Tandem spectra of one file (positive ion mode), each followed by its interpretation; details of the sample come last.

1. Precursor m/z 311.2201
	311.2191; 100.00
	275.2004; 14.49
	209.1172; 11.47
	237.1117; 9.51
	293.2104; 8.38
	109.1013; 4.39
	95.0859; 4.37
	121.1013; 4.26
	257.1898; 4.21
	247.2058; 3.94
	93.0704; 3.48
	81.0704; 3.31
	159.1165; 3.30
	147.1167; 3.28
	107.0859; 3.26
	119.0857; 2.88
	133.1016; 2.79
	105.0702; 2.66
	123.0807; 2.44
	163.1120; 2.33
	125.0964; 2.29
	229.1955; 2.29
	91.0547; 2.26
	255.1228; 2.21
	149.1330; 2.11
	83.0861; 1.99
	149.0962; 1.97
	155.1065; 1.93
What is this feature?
Neutral losses: H2O to 293.2104. Low-mass fragments fit 163.1120 C11H15O+, 149.0962 C10H13O+, 147.1167 C11H15+, 125.0964 C8H13O+, 123.0807 C8H11O+, 121.1013 C9H13+, 119.0857 C9H11+, 109.1013 C8H13+, 107.0859 C8H11+, 105.0702 C8H9+, 95.0859 C7H11+, 93.0704 C7H9+, 91.0547 C7H7+, 83.0861 C6H11+, 81.0704 C6H9+. Possible markers: 91.0547 (benzyl or tropylium). Retention time: 6.2 min.

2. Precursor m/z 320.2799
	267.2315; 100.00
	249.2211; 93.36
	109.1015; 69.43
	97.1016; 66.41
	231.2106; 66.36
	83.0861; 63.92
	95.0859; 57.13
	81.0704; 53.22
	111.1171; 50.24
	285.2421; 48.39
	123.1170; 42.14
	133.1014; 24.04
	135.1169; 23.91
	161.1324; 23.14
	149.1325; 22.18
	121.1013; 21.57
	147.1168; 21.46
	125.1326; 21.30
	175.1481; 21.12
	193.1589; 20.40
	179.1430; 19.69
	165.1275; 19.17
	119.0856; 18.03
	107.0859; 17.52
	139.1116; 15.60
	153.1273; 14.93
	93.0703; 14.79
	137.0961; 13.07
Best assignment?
Ion formula probably C17H38NO4+. (p = 0.81). Retention time: 6.3 min.
Peaks: 81.0704 = C6H9+; 83.0861 = C6H11+; 93.0703 = C7H9+; 95.0859 = C7H11+; 97.1016 = C7H13+; 107.0859 = C8H11+; 109.1015 = C8H13+; 111.1171 = C8H15+; 119.0856 = C9H11+; 121.1013 = C9H13+; 123.1170 = C9H15+; 125.1326 = C9H17+; 133.1014 = C10H13+; 135.1169 = C10H15+; 137.0961 = C9H13O+; 139.1116 = C9H15O+; 147.1168 = C11H15+; 149.1325 = C11H17+; 153.1273 = C10H17O+; 161.1324 = C12H17+; 165.1275 = C11H17O+; 175.1481 = C13H19+; 231.2106 = C17H27+ (loss of H11NO4); 249.2211 = C17H29O+ (loss of H9NO3); 267.2315 = C17H31O2+ (loss of 2 H2O + NH3); 285.2421 = C17H33O3+ (loss of H2O + NH3)

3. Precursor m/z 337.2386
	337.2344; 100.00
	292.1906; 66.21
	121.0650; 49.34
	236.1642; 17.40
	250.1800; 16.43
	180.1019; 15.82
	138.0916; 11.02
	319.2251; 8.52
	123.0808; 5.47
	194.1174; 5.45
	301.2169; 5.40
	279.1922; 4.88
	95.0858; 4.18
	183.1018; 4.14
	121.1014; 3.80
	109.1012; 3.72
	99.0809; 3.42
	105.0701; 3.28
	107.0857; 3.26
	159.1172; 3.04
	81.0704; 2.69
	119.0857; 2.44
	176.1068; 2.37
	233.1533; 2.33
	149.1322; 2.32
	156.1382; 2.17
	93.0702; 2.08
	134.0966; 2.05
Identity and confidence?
Low-mass fragments fit 123.0808 C8H11O+, 121.1014 C9H13+, 121.0650 C8H9O+, 109.1012 C8H13+, 99.0809 C6H11O+, 95.0858 C7H11+. Retention time: 6.4 min.

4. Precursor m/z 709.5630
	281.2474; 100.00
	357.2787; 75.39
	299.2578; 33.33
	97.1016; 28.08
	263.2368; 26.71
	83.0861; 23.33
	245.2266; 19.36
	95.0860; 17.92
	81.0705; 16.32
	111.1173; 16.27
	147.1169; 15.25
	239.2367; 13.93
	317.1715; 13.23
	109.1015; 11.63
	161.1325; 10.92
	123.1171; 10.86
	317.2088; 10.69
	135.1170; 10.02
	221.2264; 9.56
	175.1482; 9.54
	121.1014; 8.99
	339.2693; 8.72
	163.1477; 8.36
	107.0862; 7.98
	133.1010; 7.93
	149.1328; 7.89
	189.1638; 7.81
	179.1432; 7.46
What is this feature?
Low-mass fragments fit 163.1477 C12H19+, 161.1325 C12H17+, 149.1328 C11H17+, 147.1169 C11H15+, 135.1170 C10H15+, 133.1010 C10H13+, 123.1171 C9H15+, 121.1014 C9H13+, 111.1173 C8H15+, 109.1015 C8H13+, 107.0862 C8H11+, 97.1016 C7H13+, 95.0860 C7H11+, 83.0861 C6H11+, 81.0705 C6H9+. Retention time: 6.5 min.

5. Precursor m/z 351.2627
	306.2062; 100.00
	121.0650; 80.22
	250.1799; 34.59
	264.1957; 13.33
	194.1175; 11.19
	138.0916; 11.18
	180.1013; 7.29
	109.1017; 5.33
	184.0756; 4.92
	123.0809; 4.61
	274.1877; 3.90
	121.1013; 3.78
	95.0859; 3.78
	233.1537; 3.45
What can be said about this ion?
Neutral losses: C2H7N to 306.2062. Low-mass fragments fit 138.0916 C8H12NO+, 121.0650 C8H9O+, 109.1017 C8H13+. Ranked ion formulas (unconfirmed): C20H35N2O3+, score 0.21. Retention time: 6.5 min.

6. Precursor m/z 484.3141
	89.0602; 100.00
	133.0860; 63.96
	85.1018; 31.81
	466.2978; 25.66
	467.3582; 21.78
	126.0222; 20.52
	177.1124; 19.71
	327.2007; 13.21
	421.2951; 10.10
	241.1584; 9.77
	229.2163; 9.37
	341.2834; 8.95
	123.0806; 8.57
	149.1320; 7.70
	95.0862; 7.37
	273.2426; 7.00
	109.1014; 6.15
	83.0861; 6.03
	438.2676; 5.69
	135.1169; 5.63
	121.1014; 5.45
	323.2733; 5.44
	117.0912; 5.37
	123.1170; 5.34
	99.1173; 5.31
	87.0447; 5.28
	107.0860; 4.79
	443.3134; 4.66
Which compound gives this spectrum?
Low-mass fragments fit 149.1320 C11H17+, 135.1169 C10H15+, 133.0860 C6H13O3+, 123.1170 C9H15+, 123.0806 C8H11O+, 121.1014 C9H13+, 117.0912 C6H13O2+, 109.1014 C8H13+, 99.1173 C7H15+, 95.0862 C7H11+, 89.0602 C4H9O2+, 87.0447 C4H7O2+, 85.1018 C6H13+, 83.0861 C6H11+. Possible markers: 133.0860 (polyethylene glycol unit), 89.0602 (polyethylene glycol unit). Retention time: 6.6 min.

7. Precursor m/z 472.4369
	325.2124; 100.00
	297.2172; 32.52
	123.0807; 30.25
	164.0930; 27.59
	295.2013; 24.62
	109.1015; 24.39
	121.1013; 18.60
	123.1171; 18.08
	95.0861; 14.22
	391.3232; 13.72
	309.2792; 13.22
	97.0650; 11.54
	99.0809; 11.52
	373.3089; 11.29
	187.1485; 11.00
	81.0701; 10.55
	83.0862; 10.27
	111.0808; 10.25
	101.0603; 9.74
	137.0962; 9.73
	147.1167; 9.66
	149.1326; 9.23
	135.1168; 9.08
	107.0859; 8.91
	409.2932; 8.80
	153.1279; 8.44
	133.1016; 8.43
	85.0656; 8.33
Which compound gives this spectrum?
Low-mass fragments fit 153.1279 C10H17O+, 149.1326 C11H17+, 147.1167 C11H15+, 137.0962 C9H13O+, 135.1168 C10H15+, 133.1016 C10H13+, 123.1171 C9H15+, 123.0807 C8H11O+, 121.1013 C9H13+, 111.0808 C7H11O+, 109.1015 C8H13+, 107.0859 C8H11+, 101.0603 C5H9O2+, 99.0809 C6H11O+, 97.0650 C6H9O+, 95.0861 C7H11+, 85.0656 C5H9O+, 83.0862 C6H11+, 81.0701 C6H9+. Retention time: 6.6 min.

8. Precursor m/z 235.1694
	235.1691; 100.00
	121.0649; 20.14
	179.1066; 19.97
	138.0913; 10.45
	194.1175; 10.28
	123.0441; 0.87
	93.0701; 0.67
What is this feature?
C15H23O2+; most likely C15H22O2 as [M+H]+. No structure assigned. (p = 0.74). Retention time: 6.7 min.
Peaks: 121.0649 = C8H9O+; 123.0441 = C7H7O2+; 179.1066 = C11H15O2+ (loss of C4H8); 235.1691 = C15H23O2+ (precursor)

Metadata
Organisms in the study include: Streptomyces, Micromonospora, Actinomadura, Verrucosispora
Mass spectrometer: Q Exactive
Strain: PTE-029
Method: Q Exactive, C18, positive mode
Time: 7 days
Medium: medium A1
Material: bacterial culture crude extract
Extract: ethyl acetate
Title: Bacterial extracts from Spur Estremadura
Keywords: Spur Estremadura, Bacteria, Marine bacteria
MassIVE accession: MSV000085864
